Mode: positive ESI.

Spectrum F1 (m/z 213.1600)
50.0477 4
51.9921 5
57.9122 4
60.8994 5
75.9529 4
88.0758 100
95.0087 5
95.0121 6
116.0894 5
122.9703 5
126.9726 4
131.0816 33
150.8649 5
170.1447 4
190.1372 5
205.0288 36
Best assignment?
Fragments with one fitting formula: 131.0816 C5H11N2O2+, 88.0758 C4H10NO+. Formula: undetermined. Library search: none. Eluted at 5.5 min.

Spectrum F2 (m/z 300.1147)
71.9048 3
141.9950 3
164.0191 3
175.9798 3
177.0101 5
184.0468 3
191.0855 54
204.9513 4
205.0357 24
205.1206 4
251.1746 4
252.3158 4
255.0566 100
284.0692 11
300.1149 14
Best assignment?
Neutral losses: C2H7N to 255.0566. Formula candidates: C18H19ClNO+ (score 0.74, explains 44%). If right, neutral C18H18ClNO, [M+H]+. Under C18H19ClNO+: main product ions: 255.0566 C16H12ClO+, 191.0855 C15H11+, 177.0101 C10H6ClO+. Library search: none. Eluted at 5.6 min.

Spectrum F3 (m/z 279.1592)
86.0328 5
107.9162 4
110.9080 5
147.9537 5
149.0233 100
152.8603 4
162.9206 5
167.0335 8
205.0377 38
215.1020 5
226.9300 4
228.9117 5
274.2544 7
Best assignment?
Likely formula C16H22O4 ([M+H]+, ion C16H23O4+). Likely class: Benzene and substituted derivatives. Eluted at 6.3 min.
Assigned peaks: 167.0335 C8H7O4+

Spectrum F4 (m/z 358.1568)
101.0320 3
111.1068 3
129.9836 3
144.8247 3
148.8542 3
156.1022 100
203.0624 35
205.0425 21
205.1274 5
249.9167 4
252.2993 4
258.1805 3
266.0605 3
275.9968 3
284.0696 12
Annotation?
Fragments with one fitting formula: 156.1022 C8H14NO2+. Formula candidates: C20H25NO3P+ (score 0.36, explains 37%). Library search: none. Eluted at 6.5 min.

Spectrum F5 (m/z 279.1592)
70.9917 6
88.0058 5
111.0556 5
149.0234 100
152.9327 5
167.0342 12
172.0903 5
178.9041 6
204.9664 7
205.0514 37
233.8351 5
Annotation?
Ion formula probably C16H23O4+. Likely class: Benzene and substituted derivatives. Eluted at 7.0 min.
Assigned peaks: 167.0342 C8H7O4+
Ranked candidates for C16H22O4 [M+H]+: Diisobutyl phthalate, CC(C)COC(=O)c1ccccc1C(=O)OCC(C)C (0.14) | none of these (0.86)

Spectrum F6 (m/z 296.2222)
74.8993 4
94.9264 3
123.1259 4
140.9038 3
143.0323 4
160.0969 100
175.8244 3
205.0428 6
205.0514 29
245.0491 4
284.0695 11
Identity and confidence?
Fragments with one fitting formula: 160.0969 C7H14NO3+. Formula candidates: C17H30NO3+ (score 0.09, explains 29%). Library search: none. Eluted at 7.2 min.

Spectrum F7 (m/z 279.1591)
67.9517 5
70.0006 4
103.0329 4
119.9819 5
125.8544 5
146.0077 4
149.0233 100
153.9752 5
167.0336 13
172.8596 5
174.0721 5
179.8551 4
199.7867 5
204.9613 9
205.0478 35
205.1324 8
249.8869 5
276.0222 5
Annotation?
Likely formula C16H22O4 ([M+H]+, ion C16H23O4+). Likely class: Benzene and substituted derivatives. Eluted at 7.5 min.
Assigned peaks: 167.0336 C8H7O4+

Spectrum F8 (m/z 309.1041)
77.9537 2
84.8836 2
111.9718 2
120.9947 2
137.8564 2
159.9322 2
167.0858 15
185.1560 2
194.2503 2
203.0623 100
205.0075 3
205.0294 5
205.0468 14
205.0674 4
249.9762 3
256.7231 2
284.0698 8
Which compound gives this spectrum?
Fragments with one fitting formula: 167.0858 C13H11+. Formula candidates: C19H18O2P+ (score 0.14, explains 32%). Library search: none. Eluted at 8.3 min.

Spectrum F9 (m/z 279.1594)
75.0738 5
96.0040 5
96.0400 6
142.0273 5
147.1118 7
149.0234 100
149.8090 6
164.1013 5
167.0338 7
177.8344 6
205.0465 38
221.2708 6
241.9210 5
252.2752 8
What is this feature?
Likely formula C16H22O4 ([M+H]+, ion C16H23O4+). Likely class: Benzene and substituted derivatives. This scan alone may not settle the call. Eluted at 8.6 min.
Assigned peaks: 167.0338 C8H7O4+
Ranked candidates for C16H22O4 [M+H]+: Dibutyl phthalate, CCCCOC(=O)c1ccccc1C(=O)OCCCC (0.27) | Diisobutyl phthalate, CC(C)COC(=O)c1ccccc1C(=O)OCC(C)C (0.09) | di-sec-butyl phthalate, CCC(C)OC(=O)c1ccccc1C(=O)OC(C)CC (0.03) | MEHP, CCCCC(CC)COC(=O)c1ccccc1C(=O)O (0.03) | none of these (0.58)

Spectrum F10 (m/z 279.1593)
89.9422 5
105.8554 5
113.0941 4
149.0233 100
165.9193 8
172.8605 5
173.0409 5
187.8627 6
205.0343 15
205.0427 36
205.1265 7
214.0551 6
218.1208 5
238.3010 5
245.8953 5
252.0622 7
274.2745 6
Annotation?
Ion formula C16H23O4+; adduct and structure open. Likely class: Benzene and substituted derivatives. This scan alone may not settle the call. Eluted at 9.2 min.
Ranked candidates for C16H22O4 [M+H]+: Dibutyl phthalate, CCCCOC(=O)c1ccccc1C(=O)OCCCC (0.09) | Diisobutyl phthalate, CC(C)COC(=O)c1ccccc1C(=O)OCC(C)C (0.03) | none of these (0.88)

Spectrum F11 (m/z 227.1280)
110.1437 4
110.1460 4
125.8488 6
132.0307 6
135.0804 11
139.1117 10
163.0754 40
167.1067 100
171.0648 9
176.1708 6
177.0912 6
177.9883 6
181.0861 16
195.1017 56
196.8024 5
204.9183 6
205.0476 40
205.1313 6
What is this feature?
Ion formula probably C12H19O4+. Eluted at 9.6 min.
Assigned peaks: 135.0804 C9H11O+ loss of C3H8O3 | 139.1117 C9H15O+ loss of C3H4O3 | 163.0754 C10H11O2+ loss of C2H8O2 | 167.1067 C10H15O2+ loss of C2H4O2 | 171.0648 C8H11O4+ loss of C4H8 | 177.0912 C11H13O2+ loss of CH6O2 | 181.0861 C10H13O3+ loss of C2H6O | 195.1017 C11H15O3+ loss of CH4O
Ranked candidates for C12H18O4 [M+H]+: dimethyl bicyclo[2.2.2]octane-1,4-dicarboxylate, COC(=O)C12CCC(C(=O)OC)(CC1)CC2 (0.11) | dimethyl 1-methylbicyclo[4.1.0]heptane-7,7-dicarboxylate, COC(=O)C1(C(=O)OC)C2CCCCC21C (0.05) | none of these (0.84)

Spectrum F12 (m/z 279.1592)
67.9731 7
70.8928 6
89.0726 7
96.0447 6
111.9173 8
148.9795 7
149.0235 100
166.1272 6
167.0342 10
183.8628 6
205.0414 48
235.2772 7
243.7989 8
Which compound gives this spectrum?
Likely formula C16H22O4 ([M+H]+, ion C16H23O4+). Likely class: Benzene and substituted derivatives. This scan alone may not settle the call. Eluted at 9.8 min.
Assigned peaks: 167.0342 C8H7O4+
Ranked candidates for C16H22O4 [M+H]+: Dibutyl phthalate, CCCCOC(=O)c1ccccc1C(=O)OCCCC (0.25) | Diisobutyl phthalate, CC(C)COC(=O)c1ccccc1C(=O)OCC(C)C (0.08) | di-sec-butyl phthalate, CCC(C)OC(=O)c1ccccc1C(=O)OC(C)CC (0.03) | MEHP, CCCCC(CC)COC(=O)c1ccccc1C(=O)O (0.03) | none of these (0.61)

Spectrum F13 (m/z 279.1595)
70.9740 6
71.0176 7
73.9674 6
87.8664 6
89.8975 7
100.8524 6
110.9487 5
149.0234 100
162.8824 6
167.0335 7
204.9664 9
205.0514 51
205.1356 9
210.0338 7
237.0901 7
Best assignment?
Likely formula C16H22O4 ([M+H]+, ion C16H23O4+). Likely class: Benzene and substituted derivatives. This scan alone may not settle the call. Eluted at 10.3 min.
Assigned peaks: 167.0335 C8H7O4+
Ranked candidates for C16H22O4 [M+H]+: Dibutyl phthalate, CCCCOC(=O)c1ccccc1C(=O)OCCCC (0.25) | Diisobutyl phthalate, CC(C)COC(=O)c1ccccc1C(=O)OCC(C)C (0.08) | di-sec-butyl phthalate, CCC(C)OC(=O)c1ccccc1C(=O)OC(C)CC (0.03) | MEHP, CCCCC(CC)COC(=O)c1ccccc1C(=O)O (0.03) | none of these (0.61)

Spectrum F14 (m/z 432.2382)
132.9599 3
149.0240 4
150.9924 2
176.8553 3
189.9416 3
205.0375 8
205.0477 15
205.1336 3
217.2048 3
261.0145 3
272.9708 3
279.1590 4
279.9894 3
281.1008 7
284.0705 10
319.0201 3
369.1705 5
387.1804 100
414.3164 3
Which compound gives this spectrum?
Neutral losses: C2H7N to 387.1804. Formula: undetermined. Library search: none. Eluted at 11.6 min.

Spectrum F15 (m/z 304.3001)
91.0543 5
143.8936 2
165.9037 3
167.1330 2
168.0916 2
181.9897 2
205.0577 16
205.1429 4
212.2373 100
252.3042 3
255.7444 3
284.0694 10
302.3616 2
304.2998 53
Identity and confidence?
Ion formula probably C21H38N+. Likely class: Benzene and substituted derivatives. Eluted at 19.5 min.
Assigned peaks: 91.0543 C7H7+ | 212.2373 C14H30N+ loss of C7H8 | 304.2998 precursor

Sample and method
Organism: Chlorella sorokiniana
MS platform: LTQ Orbitrap
Preparation in this study: Microalgal cultures extracted with ethyl acetate, methanol, butanol, butanol:dichloromethane (1:1) or acetonitrile; analysed by LC-MS on an LTQ Orbitrap.
Study design: Chlorella sorokiniana cultures were extracted with different organic solvents to compare the metabolites recovered. The design compares extraction solvents with two replicate extractions each.
Sample metadata: material: culture; extract: methanol
Project: Thesis - Chapter 3: Extraction Solvent
